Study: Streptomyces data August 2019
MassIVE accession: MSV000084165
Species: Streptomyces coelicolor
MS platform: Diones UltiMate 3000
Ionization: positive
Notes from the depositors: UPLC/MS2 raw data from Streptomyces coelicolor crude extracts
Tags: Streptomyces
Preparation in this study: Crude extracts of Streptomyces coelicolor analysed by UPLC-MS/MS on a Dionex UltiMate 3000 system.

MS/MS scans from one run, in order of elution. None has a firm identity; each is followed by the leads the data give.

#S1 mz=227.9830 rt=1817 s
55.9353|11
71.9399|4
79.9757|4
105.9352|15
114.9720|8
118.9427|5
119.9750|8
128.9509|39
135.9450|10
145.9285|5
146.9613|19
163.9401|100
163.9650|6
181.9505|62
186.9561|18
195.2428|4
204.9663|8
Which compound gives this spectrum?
Reads as inorganic or metal-containing ion.

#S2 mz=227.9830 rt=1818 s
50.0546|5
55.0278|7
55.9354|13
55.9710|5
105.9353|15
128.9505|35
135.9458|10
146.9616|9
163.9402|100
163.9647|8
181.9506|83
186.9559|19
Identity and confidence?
Reads as inorganic or metal-containing ion.

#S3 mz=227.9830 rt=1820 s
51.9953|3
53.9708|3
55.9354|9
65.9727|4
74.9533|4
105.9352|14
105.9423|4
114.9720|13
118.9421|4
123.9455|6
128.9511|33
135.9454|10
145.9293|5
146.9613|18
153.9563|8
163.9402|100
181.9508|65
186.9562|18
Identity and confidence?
Reads as inorganic or metal-containing ion.

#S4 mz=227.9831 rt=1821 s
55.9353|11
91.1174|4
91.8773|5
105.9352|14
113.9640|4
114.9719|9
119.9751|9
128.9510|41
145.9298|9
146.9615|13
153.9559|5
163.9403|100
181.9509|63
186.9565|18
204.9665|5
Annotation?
Reads as inorganic or metal-containing ion.

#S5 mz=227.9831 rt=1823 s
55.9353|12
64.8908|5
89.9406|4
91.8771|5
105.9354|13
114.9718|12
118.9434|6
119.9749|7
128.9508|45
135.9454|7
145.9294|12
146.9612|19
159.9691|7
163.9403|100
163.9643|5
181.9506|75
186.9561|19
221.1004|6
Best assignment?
Reads as inorganic or metal-containing ion.

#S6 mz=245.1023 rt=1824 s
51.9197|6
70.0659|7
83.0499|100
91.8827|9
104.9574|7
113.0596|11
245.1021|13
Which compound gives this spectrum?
Ion formula C11H17O6+; adduct and structure open. This scan alone may not settle the call.
Peak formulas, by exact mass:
  83.0499: C5H7O+
  113.0596: C6H9O2+
  245.1021: C11H17O6+ precursor

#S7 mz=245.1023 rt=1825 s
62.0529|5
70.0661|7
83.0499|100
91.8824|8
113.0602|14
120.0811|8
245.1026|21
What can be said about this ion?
Ion formula C11H17O6+; adduct and structure open. This scan alone may not settle the call.
Peak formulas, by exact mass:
  83.0499: C5H7O+
  113.0602: C6H9O2+
  245.1026: C11H17O6+ precursor

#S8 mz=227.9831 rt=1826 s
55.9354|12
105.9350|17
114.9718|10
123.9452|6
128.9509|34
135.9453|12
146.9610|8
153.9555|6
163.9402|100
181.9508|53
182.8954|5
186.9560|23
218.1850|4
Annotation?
Reads as inorganic or metal-containing ion.
